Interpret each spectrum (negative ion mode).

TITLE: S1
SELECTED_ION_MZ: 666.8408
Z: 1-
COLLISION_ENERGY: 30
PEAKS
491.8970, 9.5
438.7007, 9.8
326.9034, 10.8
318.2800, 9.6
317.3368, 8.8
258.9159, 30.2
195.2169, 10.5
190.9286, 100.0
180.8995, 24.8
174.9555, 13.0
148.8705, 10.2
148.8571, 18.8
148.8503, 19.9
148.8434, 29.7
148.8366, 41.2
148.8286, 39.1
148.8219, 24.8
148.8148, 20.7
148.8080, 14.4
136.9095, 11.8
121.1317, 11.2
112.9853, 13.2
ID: Reads as inorganic or metal-containing ion. (p = 0.80). Observed at 10 s.

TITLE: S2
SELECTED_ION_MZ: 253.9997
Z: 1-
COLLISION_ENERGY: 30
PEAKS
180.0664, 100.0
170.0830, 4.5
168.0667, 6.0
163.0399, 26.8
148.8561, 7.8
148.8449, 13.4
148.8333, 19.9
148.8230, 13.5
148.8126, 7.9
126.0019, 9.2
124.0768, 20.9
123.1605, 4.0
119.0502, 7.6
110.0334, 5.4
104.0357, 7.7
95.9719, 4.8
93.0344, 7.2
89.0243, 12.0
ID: No confident formula. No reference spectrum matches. Observed at 42 s.

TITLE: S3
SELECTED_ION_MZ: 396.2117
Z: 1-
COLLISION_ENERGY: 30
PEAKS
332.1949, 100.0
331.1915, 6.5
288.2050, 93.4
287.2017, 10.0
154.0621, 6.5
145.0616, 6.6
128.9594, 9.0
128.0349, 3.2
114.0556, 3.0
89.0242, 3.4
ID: The ion is C21H31O7-. What was isolated is the M+1 isotope of that ion. Observed at 42 s.

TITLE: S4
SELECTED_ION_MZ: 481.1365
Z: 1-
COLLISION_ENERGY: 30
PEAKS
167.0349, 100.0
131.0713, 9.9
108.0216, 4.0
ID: Likely formula C22H26O12 ([M-H]-, ion C22H25O12-). (p = 0.84). Observed at 45 s.
Chance of each structure: COc1cc(C(=O)OCc2ccc(OC3OC(CO)C(O)C(O)C3O)cc2)ccc1O as [M+HCOO]-: 8%; COc1cc(C(=O)OCc2ccc(OC3OC(CO)C(O)C(O)C3O)c(OC)c2O)ccc1O as [M-H]- (in silico): 5%; COc1cc(C(=O)OCc2cc(O)c(OC3OC(CO)C(O)C(O)C3O)c(OC)c2)ccc1O as [M-H]- (in silico): 3%; not listed: 84%
Fragment ions: 131.0713 C6H11O3-; 167.0349 C8H7O4-

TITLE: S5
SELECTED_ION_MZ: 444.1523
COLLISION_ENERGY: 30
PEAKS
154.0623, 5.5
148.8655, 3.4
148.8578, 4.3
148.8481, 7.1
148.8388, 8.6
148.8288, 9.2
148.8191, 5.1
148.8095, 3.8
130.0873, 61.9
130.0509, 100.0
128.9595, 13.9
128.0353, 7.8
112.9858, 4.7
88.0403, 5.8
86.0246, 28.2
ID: No confident formula. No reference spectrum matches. The spectrum may be mixed. Observed at 45 s.

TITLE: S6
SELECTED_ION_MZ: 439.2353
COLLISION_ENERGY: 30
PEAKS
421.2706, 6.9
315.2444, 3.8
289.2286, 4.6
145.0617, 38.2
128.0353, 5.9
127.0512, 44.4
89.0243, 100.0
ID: Candidate ion formulas, none certain: C24H31N4O4- (score 0.63, explains 91%). The first would be C24H32N4O4 as [M-H]-. Under C24H31N4O4-: peaks explained: 145.0617 C5H9N2O3-, 128.0353 C5H6NO3-, 127.0512 C5H7N2O2-, 89.0243 C3H5O3-. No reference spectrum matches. The spectrum may be mixed. Observed at 46 s.

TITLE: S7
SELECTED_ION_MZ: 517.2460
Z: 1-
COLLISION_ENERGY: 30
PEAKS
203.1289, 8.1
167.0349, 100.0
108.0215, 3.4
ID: Best ion formula, uncertain: C28H37O9-. (p = 0.51). Observed at 46 s.
Fragment ions: 167.0349 C8H7O4-; 203.1289 C10H19O4-

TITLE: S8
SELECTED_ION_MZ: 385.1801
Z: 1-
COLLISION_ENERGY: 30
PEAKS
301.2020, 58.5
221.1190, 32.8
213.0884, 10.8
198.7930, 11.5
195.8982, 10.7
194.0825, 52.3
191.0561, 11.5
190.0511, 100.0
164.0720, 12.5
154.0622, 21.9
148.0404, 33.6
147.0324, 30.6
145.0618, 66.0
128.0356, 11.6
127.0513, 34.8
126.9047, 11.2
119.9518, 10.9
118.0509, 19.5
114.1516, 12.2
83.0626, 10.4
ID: Candidate ion formulas, none certain: C18H29N2O5S- (score 0.10, explains 78%). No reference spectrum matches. Observed at 47 s.

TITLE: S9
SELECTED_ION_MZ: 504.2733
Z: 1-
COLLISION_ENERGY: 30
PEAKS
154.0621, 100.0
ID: Best ion formula, uncertain: C26H38N3O7-. (p = 0.80). Observed at 49 s.
Fragment ions: 154.0621 C6H8N3O2-

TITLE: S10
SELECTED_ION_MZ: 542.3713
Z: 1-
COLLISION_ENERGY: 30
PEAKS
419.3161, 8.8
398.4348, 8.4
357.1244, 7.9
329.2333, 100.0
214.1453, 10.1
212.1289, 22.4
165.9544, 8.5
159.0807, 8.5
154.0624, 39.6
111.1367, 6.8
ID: No confident formula. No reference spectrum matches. Observed at 58 s.

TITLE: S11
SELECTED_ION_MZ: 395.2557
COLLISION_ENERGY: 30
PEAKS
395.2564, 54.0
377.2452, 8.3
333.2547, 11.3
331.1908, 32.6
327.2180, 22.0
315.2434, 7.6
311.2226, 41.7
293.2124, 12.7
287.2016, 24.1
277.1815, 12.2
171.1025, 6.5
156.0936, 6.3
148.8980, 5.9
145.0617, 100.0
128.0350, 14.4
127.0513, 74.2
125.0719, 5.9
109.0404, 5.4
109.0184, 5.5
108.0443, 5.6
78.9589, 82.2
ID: Best ion formula, uncertain: C21H35N2O5-. (p = 0.82) The spectrum may be mixed. Observed at 59 s.
Fragment ions: 109.0404 C5H5N2O-; 125.0719 C6H9N2O-; 127.0513 C5H7N2O2-; 128.0350 C5H6NO3-; 145.0617 C5H9N2O3-; 171.1025 C9H15O3-; 277.1815 C17H25O3-; 287.2016 C19H27O2-; 293.2124 C18H29O3-; 311.2226 C18H31O4- (C3H4N2O lost); 315.2434 C20H31N2O- (CH4O4 lost); 327.2180 C18H31O5- (C3H4N2 lost); 331.1908 C20H27O4- (CH8N2O lost); 333.2547 C20H33N2O2- (CH2O3 lost); 377.2452 C21H33N2O4- (H2O lost); 395.2564 precursor

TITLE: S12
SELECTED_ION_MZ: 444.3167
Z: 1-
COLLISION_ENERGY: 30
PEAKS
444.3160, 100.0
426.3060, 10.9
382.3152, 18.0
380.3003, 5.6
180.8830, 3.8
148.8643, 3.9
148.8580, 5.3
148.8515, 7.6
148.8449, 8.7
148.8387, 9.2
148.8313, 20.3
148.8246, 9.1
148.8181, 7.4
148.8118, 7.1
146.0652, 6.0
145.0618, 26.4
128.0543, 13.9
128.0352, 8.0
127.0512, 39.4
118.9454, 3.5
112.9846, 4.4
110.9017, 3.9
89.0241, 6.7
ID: The ion is C23H43N2O6-. What was isolated is the M+1 isotope of that ion. Observed at 63 s.

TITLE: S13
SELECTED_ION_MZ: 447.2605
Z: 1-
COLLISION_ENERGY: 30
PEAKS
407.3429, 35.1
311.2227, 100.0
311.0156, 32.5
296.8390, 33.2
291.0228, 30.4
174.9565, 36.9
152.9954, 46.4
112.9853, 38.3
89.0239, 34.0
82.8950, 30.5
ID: Best ion formula, uncertain: C22H39O9-. Another ion of the same compound would help confirm this. Observed at 65 s.

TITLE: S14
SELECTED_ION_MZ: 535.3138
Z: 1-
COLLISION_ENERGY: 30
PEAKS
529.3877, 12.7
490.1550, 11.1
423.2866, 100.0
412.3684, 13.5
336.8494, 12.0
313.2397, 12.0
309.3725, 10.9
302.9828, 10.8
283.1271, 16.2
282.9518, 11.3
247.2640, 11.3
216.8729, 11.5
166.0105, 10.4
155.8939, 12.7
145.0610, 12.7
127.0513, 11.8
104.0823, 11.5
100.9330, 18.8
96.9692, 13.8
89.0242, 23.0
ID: No confident formula. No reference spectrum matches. Observed at 79 s.

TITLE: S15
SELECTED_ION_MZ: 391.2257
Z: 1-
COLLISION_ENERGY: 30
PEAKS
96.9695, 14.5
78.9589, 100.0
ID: Best ion formula, uncertain: C19H36O6P-. (p = 0.77) The spectrum may be mixed. Observed at 91 s.
Chance of each structure for C19H37O6P [M-H]-: CPA(16:0/0:0), CCCCCCCCCCCCCCCC(=O)OCC1COP(=O)(O)O1: 20%; [3-[(Z)-hexadec-9-enoxy]-2-oxopropyl] dihydrogen phosphate, CCCCCCC=CCCCCCCCCOCC(=O)COP(=O)(O)O: 4%; not listed: 76%
Fragment ions: 78.9589 O3P-; 96.9695 H2O4P-

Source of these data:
Sample origin: Helicoverpa armigera
Instrument: Thermo Fusion Tribrid Orbitrap
Medium: artificial diet
Treatment: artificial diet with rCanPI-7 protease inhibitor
Time: late response (48 h)
Method: negative mode
Material: whole larvae
This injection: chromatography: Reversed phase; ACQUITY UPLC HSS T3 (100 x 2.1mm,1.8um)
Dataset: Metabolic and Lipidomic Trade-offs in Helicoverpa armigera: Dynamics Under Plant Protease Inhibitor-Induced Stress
